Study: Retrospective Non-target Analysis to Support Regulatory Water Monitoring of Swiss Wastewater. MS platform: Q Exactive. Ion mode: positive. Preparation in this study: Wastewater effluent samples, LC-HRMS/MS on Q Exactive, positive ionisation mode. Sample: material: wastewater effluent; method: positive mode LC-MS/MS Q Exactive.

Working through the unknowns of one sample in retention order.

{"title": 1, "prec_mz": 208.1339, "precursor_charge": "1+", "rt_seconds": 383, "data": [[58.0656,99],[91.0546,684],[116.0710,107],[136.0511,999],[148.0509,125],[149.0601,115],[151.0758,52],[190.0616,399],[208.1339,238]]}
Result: Composition C12H18NO2+; not identified further. This scan alone may not settle the call.

{"title": 2, "prec_mz": 142.0980, "rt_seconds": 386, "data": [[56.0498,315,"C3H6N+ (C3H6N2O lost)"],[68.0498,210,"C4H6N+ (C2H6N2O lost)"],[69.0337,196,"C4H5O+ (C2H7N3 lost)"],[70.0654,635,"C4H8N+ (C2H4N2O lost)"],[72.0812,347,"C4H10N+ (C2H2N2O lost)"],[83.0858,135],[86.0603,373,"C4H8NO+ (C2H4N2 lost)"],[96.0444,154,"C5H6NO+ (CH6N2 lost)"],[96.0813,999],[96.0875,174],[97.0651,177],[98.0606,140,"C5H8NO+ (CH4N2 lost)"],[100.0760,513,"C5H10NO+ (CH2N2 lost)"],[105.0040,180],[113.0965,128],[124.0763,599],[128.0198,353],[130.9807,126]]}
Result: Composition C6H12N3O+; not identified further. Possibly formed in the source. (p = 0.99)

{"title": 3, "prec_mz": 266.1609, "rt_seconds": 388, "data": [[58.0655,204,"C3H8N+"],[71.0494,203,"C4H7O+ (C7H17NO5 lost)"],[91.0546,999,"C7H7+ (C4H17NO6 lost)"],[102.9283,63],[104.1075,142,"C5H14NO+ (C6H10O5 lost)"],[129.0882,58],[172.8295,64],[174.1126,190,"C8H16NO3+ (C3H8O3 lost)"],[225.1347,61,"C9H21O6+ (C2H3N lost)"]]}
Result: Ion formula probably C11H24NO6+. This scan alone may not settle the call. (p = 0.76)

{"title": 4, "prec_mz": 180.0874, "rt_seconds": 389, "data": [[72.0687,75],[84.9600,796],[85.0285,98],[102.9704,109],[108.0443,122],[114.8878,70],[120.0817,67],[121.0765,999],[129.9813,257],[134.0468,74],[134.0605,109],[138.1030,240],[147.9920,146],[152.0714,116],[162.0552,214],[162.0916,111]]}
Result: Low-mass fragments fit 134.0468 C5H4N5+, 108.0443 C6H6NO+.

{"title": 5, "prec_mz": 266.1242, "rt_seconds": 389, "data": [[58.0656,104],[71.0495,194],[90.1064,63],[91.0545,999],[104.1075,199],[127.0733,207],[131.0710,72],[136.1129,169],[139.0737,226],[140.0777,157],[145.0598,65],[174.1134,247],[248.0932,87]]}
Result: Ranked ion formulas (unconfirmed): C10H20NO7+ (score 0.80, explains 61%). If C10H20NO7+: fragment formulas: 174.1134 C8H16NO3+, 136.1129 C9H14N+, 131.0710 C6H11O3+, 104.1075 C5H14NO+, 91.0545 C7H7+, 71.0495 C4H7O+, 58.0656 C3H8N+.

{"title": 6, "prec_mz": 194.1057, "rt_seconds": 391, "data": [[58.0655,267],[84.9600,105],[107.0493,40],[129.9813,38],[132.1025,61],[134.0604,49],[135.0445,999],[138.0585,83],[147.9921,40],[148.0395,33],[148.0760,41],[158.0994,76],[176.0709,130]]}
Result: Low-mass fragments fit 58.0655 C3H8N+.

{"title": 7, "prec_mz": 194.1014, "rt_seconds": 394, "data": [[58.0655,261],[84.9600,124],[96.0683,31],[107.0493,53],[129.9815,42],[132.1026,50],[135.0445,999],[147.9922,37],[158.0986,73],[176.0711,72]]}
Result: Low-mass fragments fit 58.0655 C3H8N+.

{"title": 8, "prec_mz": 231.0981, "rt_seconds": 401, "data": [[60.0811,279,"C3H10N+ (C6H5NO5 lost)"],[84.0810,999,"C5H10N+ (C4H5NO5 lost)"],[84.9596,311],[109.0756,210,"C6H9N2+ (C3H6O5 lost)"],[114.0912,268,"C6H12NO+ (C3H3NO4 lost)"],[126.0916,613,"C7H12NO+ (C2H3NO4 lost)"],[126.1031,260],[127.0870,769,"C6H11N2O+ (C3H4O4 lost)"],[128.9538,943],[130.0869,866,"C6H12NO2+ (C3H3NO3 lost)"],[139.1113,238],[141.0008,878],[146.0606,275],[158.0275,690],[160.0621,224],[172.0971,396,"C8H14NO3+ (CHNO2 lost)"],[189.1598,359]]}
Result: Composition C9H15N2O5+; not identified further. This scan alone may not settle the call. (p = 0.95)

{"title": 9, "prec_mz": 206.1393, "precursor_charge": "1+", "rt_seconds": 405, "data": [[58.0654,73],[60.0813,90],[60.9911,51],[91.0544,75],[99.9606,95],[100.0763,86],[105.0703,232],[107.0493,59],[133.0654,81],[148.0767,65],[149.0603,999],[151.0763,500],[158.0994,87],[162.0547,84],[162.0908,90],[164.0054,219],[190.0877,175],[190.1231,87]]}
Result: Low-mass fragments fit 100.0763 C5H10NO+, 60.0813 C3H10N+, 58.0654 C3H8N+.

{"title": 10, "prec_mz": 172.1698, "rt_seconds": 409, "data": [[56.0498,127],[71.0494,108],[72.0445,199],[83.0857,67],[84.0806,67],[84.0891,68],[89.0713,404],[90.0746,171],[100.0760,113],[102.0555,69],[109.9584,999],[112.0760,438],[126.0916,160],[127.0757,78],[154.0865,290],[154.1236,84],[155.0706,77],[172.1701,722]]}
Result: Ion formula probably C10H22NO+.

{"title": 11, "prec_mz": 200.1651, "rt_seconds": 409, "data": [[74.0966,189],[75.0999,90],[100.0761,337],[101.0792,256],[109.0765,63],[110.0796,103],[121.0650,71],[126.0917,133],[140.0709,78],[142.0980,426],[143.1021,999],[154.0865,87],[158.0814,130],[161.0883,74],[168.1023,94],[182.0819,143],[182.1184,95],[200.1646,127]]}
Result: Ion formula probably C11H22NO2+. This scan alone may not settle the call.

{"title": 12, "prec_mz": 217.1188, "rt_seconds": 412, "data": [[55.0546,71,"C4H7+ (C5H10N2O4 lost)"],[83.0494,161,"C5H7O+ (C4H10N2O3 lost)"],[83.0855,31],[87.0441,32],[89.0599,154,"C4H9O2+ (C5H8N2O2 lost)"],[97.1021,31],[101.0603,156,"C5H9O2+ (C4H8N2O2 lost)"],[111.0445,677,"C6H7O2+ (C3H10N2O2 lost)"],[125.0972,59,"C8H13O+ (CH4N2O3 lost)"],[129.0550,198,"C6H9O3+ (C3H8N2O lost)"],[130.0323,49],[155.0708,999,"C8H11O3+ (CH6N2O lost)"],[158.0818,58,"C7H12NO3+ (C2H5NO lost)"],[173.0815,685,"C8H13O4+ (CH4N2 lost)"],[199.0974,44]]}
Result: Ion formula probably C9H17N2O4+. This scan alone may not settle the call. (p = 0.82)

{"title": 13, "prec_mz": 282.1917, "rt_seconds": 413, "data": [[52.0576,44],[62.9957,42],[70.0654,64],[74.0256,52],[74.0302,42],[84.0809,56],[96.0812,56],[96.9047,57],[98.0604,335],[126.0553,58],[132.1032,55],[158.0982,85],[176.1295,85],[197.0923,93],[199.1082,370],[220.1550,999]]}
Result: Low-mass fragments fit 70.0654 C4H8N+.

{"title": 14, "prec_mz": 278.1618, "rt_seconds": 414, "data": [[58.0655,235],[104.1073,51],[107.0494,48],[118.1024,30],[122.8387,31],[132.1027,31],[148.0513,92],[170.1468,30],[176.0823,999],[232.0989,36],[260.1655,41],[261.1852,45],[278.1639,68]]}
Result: Low-mass fragments fit 104.1073 C5H14NO+, 58.0655 C3H8N+.

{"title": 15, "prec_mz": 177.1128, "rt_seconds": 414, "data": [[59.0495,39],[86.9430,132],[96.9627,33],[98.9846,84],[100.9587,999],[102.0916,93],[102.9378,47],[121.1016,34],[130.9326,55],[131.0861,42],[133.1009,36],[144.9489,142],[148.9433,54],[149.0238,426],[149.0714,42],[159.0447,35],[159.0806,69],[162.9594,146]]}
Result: Ion formula probably C8H17O4+. This spectrum alone may not be enough to confirm it. Much of the strong signal is not assigned to this ion.

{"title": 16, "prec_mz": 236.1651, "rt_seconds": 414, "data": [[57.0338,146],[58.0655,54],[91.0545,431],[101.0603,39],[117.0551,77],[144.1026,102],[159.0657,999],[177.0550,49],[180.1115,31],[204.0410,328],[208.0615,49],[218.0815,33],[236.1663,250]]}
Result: Ion formula probably C14H22NO2+. Much of the strong signal is not assigned to this ion.

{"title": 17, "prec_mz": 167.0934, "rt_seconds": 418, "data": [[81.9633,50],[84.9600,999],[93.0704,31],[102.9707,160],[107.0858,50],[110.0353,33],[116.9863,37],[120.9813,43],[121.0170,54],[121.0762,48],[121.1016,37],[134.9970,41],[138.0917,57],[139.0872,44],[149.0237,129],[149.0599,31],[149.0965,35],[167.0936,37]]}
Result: Ion formula probably C7H11N4O+. This scan alone may not settle the call. Much of the strong signal is not assigned to this ion.

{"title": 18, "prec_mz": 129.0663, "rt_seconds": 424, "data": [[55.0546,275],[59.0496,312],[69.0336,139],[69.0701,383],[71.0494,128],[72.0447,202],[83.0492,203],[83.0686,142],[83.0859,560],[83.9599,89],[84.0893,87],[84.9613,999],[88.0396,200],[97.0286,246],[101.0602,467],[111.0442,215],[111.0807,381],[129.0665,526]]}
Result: Composition C5H9N2O2+; not identified further.

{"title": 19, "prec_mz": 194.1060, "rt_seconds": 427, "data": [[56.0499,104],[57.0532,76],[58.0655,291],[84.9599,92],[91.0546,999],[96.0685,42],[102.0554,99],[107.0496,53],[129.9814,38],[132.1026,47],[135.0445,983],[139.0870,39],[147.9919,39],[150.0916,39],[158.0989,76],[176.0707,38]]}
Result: Low-mass fragments fit 58.0655 C3H8N+, 56.0499 C3H6N+.

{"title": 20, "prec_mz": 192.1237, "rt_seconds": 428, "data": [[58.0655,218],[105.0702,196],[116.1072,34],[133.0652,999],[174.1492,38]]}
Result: Ion formula probably C8H18NO4+. This spectrum alone may not be enough to confirm it.

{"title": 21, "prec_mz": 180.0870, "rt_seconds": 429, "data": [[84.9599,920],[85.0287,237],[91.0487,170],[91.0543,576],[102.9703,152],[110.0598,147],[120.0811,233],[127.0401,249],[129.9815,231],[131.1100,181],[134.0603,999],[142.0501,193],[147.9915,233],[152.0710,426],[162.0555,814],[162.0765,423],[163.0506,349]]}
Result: Precursor loses H2O to 162.0765. Low-mass fragments fit 162.0765 C6H12NO4+.

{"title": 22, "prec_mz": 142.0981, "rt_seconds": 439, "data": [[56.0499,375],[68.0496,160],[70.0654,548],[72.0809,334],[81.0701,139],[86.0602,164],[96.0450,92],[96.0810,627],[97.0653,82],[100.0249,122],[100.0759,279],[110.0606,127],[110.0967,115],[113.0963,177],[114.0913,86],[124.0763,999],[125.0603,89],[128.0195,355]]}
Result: Composition C6H12N3O+; not identified further. Possibly formed in the source.

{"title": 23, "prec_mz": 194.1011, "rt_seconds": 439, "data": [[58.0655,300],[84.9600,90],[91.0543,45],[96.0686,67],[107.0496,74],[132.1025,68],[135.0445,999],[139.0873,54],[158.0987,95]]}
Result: Ion formula probably C10H13N2O2+. The selected precursor is its M+1 isotope peak. (p = 0.86)

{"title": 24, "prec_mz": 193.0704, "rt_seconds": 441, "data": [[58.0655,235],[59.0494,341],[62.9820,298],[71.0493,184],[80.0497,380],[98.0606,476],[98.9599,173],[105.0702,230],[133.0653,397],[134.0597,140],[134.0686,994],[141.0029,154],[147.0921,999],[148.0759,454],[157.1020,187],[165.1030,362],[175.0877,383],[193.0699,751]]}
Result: Low-mass fragments fit 105.0702 C8H9+, 98.0606 C5H8NO+, 80.0497 C5H6N+, 71.0493 C4H7O+, 59.0494 C3H7O+, 58.0655 C3H8N+.

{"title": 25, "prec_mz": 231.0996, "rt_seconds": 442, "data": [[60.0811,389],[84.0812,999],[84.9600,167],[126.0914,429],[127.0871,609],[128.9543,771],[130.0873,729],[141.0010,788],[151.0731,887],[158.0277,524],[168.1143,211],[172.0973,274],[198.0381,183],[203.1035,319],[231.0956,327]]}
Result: Precursor loses CO to 203.1035. Low-mass fragments fit 172.0973 C8H14NO3+, 127.0871 C6H11N2O+, 126.0914 C7H12NO+, 84.0812 C5H10N+, 60.0811 C3H10N+. Often a marker: 84.0812 (lysine or pipecolate immonium); isomers are possible.
